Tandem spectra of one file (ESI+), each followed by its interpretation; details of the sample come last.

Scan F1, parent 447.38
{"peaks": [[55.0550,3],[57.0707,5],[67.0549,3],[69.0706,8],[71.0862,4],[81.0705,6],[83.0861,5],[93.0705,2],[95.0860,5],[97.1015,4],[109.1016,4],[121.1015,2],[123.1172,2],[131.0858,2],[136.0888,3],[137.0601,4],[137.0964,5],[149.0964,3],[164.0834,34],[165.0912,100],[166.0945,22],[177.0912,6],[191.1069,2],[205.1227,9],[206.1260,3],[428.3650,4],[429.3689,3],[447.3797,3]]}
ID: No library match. No confident formula. Fragments with one fitting formula: 95.0860 C7H11+, 83.0861 C6H11+, 81.0705 C6H9+, 69.0706 C5H9+, 57.0707 C4H9+. RT 491 s.

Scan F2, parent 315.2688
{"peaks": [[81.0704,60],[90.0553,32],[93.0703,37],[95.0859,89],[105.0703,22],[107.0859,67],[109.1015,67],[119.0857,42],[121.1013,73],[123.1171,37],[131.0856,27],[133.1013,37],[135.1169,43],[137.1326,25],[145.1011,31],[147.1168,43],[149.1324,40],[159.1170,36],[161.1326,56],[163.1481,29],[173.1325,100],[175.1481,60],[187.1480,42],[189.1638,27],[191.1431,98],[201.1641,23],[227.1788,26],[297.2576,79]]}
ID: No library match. No confident formula. Fragments with one fitting formula: 173.1325 C13H17+, 163.1481 C12H19+, 161.1326 C12H17+, 159.1170 C12H15+, 149.1324 C11H17+, 147.1168 C11H15+, 145.1011 C11H13+, 137.1326 C10H17+, 131.0856 C10H11+, 123.1171 C9H15+, 119.0857 C9H11+, 109.1015 C8H13+, 107.0859 C8H11+, 105.0703 C8H9+, 95.0859 C7H11+, 93.0703 C7H9+, 90.0553 C3H8NO2+, 81.0704 C6H9+. RT 490 s.

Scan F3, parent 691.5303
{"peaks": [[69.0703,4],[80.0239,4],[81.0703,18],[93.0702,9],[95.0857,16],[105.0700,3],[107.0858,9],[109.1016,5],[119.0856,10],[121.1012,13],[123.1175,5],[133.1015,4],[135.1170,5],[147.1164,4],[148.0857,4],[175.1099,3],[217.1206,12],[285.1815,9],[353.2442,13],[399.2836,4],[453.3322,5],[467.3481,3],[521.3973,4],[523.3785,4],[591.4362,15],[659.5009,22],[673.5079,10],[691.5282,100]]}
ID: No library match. No confident formula. Fragments with one fitting formula: 147.1164 C11H15+, 123.1175 C9H15+, 119.0856 C9H11+, 109.1016 C8H13+, 107.0858 C8H11+, 105.0700 C8H9+, 95.0857 C7H11+, 93.0702 C7H9+, 81.0703 C6H9+, 80.0239 C3H2N3+, 69.0703 C5H9+. RT 499 s.

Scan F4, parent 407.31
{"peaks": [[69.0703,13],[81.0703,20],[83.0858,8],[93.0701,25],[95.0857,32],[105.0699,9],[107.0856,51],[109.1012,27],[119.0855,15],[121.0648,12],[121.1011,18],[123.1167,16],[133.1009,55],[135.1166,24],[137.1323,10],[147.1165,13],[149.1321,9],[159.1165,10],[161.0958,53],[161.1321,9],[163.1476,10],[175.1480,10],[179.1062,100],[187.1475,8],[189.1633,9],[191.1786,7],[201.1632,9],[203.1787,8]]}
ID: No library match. No confident formula. Fragments with one fitting formula: 163.1476 C12H19+, 161.1321 C12H17+, 159.1165 C12H15+, 149.1321 C11H17+, 147.1165 C11H15+, 137.1323 C10H17+, 123.1167 C9H15+, 121.0648 C8H9O+, 119.0855 C9H11+, 109.1012 C8H13+, 107.0856 C8H11+, 105.0699 C8H9+, 95.0857 C7H11+, 93.0701 C7H9+, 83.0858 C6H11+, 81.0703 C6H9+, 69.0703 C5H9+. RT 495 s.

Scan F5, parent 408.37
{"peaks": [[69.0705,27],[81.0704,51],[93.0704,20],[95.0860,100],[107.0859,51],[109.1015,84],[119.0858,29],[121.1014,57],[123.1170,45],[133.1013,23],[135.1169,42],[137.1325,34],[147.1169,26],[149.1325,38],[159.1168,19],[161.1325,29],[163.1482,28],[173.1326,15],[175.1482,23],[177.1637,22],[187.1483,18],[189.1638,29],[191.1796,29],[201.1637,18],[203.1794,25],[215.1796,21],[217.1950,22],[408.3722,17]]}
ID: Ion formula probably C30H47+. The selected precursor is its M+1 isotope peak. Confidence 0.64. RT 492 s.

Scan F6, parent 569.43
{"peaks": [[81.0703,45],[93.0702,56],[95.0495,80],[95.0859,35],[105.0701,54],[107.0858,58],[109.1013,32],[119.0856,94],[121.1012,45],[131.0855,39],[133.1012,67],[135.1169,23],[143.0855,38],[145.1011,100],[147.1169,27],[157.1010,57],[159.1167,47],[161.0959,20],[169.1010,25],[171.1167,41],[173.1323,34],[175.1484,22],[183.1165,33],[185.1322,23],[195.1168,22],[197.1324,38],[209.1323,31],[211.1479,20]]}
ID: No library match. No confident formula. Fragments with one fitting formula: 173.1323 C13H17+, 171.1167 C13H15+, 169.1010 C13H13+, 159.1167 C12H15+, 157.1010 C12H13+, 147.1169 C11H15+, 145.1011 C11H13+, 143.0855 C11H11+, 131.0855 C10H11+, 119.0856 C9H11+, 109.1013 C8H13+, 107.0858 C8H11+, 105.0701 C8H9+, 95.0859 C7H11+, 95.0495 C6H7O+, 93.0702 C7H9+, 81.0703 C6H9+. RT 497 s.

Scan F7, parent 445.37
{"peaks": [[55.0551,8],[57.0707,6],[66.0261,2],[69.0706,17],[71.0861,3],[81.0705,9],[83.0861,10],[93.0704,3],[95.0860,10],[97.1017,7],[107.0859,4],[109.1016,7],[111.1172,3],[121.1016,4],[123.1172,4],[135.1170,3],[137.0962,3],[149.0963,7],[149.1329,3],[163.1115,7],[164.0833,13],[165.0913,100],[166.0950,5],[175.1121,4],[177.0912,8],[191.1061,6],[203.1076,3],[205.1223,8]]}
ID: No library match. No confident formula. Fragments with one fitting formula: 149.0963 C10H13O+, 109.1016 C8H13+, 97.1017 C7H13+, 95.0860 C7H11+, 83.0861 C6H11+, 81.0705 C6H9+, 69.0706 C5H9+. RT 492 s.

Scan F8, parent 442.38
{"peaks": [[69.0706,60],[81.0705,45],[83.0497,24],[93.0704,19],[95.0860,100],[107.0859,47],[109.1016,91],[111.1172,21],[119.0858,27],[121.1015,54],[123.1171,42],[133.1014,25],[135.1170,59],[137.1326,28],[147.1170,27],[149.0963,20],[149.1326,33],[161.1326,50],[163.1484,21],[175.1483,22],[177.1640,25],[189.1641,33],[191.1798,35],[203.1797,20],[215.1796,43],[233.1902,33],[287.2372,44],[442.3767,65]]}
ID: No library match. No confident formula. Fragments with one fitting formula: 163.1484 C12H19+, 161.1326 C12H17+, 149.1326 C11H17+, 149.0963 C10H13O+, 147.1170 C11H15+, 137.1326 C10H17+, 123.1171 C9H15+, 119.0858 C9H11+, 111.1172 C8H15+, 109.1016 C8H13+, 107.0859 C8H11+, 95.0860 C7H11+, 93.0704 C7H9+, 83.0497 C5H7O+, 81.0705 C6H9+, 69.0706 C5H9+. RT 492 s.

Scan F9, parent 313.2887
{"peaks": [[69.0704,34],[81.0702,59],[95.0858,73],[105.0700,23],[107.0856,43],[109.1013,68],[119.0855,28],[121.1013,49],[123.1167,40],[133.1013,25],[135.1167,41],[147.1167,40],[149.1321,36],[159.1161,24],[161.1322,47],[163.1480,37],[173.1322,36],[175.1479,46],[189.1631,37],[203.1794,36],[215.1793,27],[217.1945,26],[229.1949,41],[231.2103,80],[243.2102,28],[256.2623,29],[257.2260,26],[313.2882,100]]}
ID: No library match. No confident formula. Fragments with one fitting formula: 173.1322 C13H17+, 163.1480 C12H19+, 161.1322 C12H17+, 149.1321 C11H17+, 147.1167 C11H15+, 123.1167 C9H15+, 119.0855 C9H11+, 109.1013 C8H13+, 107.0856 C8H11+, 105.0700 C8H9+, 95.0858 C7H11+, 81.0702 C6H9+, 69.0704 C5H9+. RT 494 s.

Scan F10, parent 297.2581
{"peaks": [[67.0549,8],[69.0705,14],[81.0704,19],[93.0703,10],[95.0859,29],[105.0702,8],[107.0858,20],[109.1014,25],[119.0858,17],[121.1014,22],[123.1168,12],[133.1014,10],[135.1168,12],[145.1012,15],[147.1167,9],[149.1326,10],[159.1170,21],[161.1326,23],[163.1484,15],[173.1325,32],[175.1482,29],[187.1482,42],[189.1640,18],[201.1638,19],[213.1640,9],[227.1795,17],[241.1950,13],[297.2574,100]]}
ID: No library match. No confident formula. Fragments with one fitting formula: 173.1325 C13H17+, 163.1484 C12H19+, 161.1326 C12H17+, 159.1170 C12H15+, 149.1326 C11H17+, 147.1167 C11H15+, 145.1012 C11H13+, 123.1168 C9H15+, 119.0858 C9H11+, 109.1014 C8H13+, 107.0858 C8H11+, 105.0702 C8H9+, 95.0859 C7H11+, 93.0703 C7H9+, 81.0704 C6H9+, 69.0705 C5H9+, 67.0549 C5H7+. RT 490 s.

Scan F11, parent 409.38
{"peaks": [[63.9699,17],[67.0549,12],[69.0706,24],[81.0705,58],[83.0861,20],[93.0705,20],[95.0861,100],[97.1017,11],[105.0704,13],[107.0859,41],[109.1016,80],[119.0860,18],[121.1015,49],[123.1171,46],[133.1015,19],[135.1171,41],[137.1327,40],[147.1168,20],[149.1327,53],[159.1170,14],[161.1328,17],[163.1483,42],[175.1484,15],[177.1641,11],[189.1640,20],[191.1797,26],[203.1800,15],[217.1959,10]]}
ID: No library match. No confident formula. Fragments with one fitting formula: 163.1483 C12H19+, 161.1328 C12H17+, 159.1170 C12H15+, 149.1327 C11H17+, 147.1168 C11H15+, 137.1327 C10H17+, 123.1171 C9H15+, 119.0860 C9H11+, 109.1016 C8H13+, 107.0859 C8H11+, 105.0704 C8H9+, 97.1017 C7H13+, 95.0861 C7H11+, 93.0705 C7H9+, 83.0861 C6H11+, 81.0705 C6H9+, 69.0706 C5H9+, 67.0549 C5H7+. RT 491 s.

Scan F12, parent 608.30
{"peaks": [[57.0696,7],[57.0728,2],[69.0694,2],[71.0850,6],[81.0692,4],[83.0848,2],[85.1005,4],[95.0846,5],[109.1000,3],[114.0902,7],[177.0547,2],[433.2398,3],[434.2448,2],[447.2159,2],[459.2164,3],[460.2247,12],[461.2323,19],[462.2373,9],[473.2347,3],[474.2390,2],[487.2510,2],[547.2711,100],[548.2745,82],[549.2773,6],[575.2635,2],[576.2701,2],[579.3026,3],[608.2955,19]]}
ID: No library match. No confident formula. Fragments with one fitting formula: 71.0850 C5H11+, 57.0696 C4H9+. RT 489 s.

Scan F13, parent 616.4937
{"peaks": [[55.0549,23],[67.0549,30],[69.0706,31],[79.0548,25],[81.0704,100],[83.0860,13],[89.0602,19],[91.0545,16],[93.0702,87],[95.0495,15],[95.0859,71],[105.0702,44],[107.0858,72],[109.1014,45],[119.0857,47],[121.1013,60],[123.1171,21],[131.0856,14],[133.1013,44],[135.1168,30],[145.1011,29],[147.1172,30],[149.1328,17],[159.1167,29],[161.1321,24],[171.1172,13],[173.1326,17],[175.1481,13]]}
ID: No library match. No confident formula. Fragments with one fitting formula: 173.1326 C13H17+, 171.1172 C13H15+, 161.1321 C12H17+, 159.1167 C12H15+, 149.1328 C11H17+, 147.1172 C11H15+, 145.1011 C11H13+, 131.0856 C10H11+, 123.1171 C9H15+, 119.0857 C9H11+, 109.1014 C8H13+, 107.0858 C8H11+, 105.0702 C8H9+, 95.0859 C7H11+, 95.0495 C6H7O+, 93.0702 C7H9+, 91.0545 C7H7+, 89.0602 C4H9O2+, 83.0860 C6H11+, 81.0704 C6H9+, 79.0548 C6H7+, 69.0706 C5H9+, 67.0549 C5H7+, 55.0549 C4H7+. RT 492 s.

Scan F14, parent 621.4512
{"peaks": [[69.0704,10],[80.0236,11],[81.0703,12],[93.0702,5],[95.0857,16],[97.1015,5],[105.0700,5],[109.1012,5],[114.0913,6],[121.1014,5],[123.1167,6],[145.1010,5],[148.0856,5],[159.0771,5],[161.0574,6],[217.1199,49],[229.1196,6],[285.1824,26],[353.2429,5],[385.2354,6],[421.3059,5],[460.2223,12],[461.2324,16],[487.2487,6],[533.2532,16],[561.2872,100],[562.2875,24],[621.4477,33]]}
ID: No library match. No confident formula. Fragments with one fitting formula: 123.1167 C9H15+, 114.0913 C6H12NO+, 109.1012 C8H13+, 97.1015 C7H13+, 95.0857 C7H11+, 93.0702 C7H9+, 81.0703 C6H9+, 69.0704 C5H9+. RT 493 s.

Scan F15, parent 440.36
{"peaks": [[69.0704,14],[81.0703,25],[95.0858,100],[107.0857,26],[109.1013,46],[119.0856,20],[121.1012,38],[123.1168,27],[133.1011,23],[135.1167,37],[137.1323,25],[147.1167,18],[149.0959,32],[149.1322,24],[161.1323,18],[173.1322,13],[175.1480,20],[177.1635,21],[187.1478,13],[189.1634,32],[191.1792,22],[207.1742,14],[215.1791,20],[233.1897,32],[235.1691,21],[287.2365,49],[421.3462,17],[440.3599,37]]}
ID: Ion formula probably C30H47O2+. The selected precursor is its M+1 isotope peak. Confidence 0.89. RT 498 s.

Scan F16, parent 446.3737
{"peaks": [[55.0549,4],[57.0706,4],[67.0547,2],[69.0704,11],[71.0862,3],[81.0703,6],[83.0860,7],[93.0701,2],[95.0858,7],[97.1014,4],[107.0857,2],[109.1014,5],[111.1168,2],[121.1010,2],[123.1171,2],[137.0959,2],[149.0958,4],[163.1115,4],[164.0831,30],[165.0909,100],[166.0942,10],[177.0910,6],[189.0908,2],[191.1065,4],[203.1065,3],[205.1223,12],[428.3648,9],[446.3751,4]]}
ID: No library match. No confident formula. Fragments with one fitting formula: 95.0858 C7H11+, 83.0860 C6H11+, 81.0703 C6H9+, 69.0704 C5H9+. RT 490 s.

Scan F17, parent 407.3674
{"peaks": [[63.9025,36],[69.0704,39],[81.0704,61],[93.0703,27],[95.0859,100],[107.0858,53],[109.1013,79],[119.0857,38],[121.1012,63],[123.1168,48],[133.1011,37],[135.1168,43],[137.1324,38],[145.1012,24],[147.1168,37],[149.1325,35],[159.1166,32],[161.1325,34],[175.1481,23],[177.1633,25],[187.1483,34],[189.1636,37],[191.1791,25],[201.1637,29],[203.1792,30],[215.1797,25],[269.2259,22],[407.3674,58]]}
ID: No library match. No confident formula. Fragments with one fitting formula: 161.1325 C12H17+, 159.1166 C12H15+, 149.1325 C11H17+, 147.1168 C11H15+, 145.1012 C11H13+, 137.1324 C10H17+, 123.1168 C9H15+, 119.0857 C9H11+, 109.1013 C8H13+, 107.0858 C8H11+, 95.0859 C7H11+, 93.0703 C7H9+, 81.0704 C6H9+, 69.0704 C5H9+. RT 501 s.

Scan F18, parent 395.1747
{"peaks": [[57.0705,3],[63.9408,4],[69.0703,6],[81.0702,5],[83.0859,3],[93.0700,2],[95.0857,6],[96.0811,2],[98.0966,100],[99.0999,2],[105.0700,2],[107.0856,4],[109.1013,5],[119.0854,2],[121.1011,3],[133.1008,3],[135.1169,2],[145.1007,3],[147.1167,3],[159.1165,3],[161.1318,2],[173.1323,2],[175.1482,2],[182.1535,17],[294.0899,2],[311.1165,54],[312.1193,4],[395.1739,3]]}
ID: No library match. No confident formula. Fragments with one fitting formula: 109.1013 C8H13+, 98.0966 C6H12N+, 95.0857 C7H11+, 81.0702 C6H9+, 69.0703 C5H9+. RT 495 s.

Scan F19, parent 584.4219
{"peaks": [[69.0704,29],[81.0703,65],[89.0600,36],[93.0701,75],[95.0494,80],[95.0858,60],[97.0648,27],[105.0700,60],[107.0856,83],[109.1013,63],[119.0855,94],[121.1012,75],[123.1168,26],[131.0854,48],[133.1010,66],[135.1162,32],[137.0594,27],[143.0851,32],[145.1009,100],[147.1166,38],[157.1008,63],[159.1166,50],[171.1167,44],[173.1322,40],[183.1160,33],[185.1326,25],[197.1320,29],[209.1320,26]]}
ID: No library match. No confident formula. Fragments with one fitting formula: 173.1322 C13H17+, 171.1167 C13H15+, 159.1166 C12H15+, 157.1008 C12H13+, 147.1166 C11H15+, 145.1009 C11H13+, 143.0851 C11H11+, 131.0854 C10H11+, 123.1168 C9H15+, 119.0855 C9H11+, 109.1013 C8H13+, 107.0856 C8H11+, 105.0700 C8H9+, 97.0648 C6H9O+, 95.0858 C7H11+, 95.0494 C6H7O+, 93.0701 C7H9+, 89.0600 C4H9O2+, 81.0703 C6H9+, 69.0704 C5H9+. RT 495 s.

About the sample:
Species: Euphorbiaceae
Instrument: Q-Exactive Plus
Preparation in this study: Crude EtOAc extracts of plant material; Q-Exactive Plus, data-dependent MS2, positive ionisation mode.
Run details: extract: ethyl acetate; setting: New Caledonia; method: Q-Exactive Plus, ddMS2, positive mode; material: plant crude extract
Title: New Caledonian Euphorbiaceae part1
Accession: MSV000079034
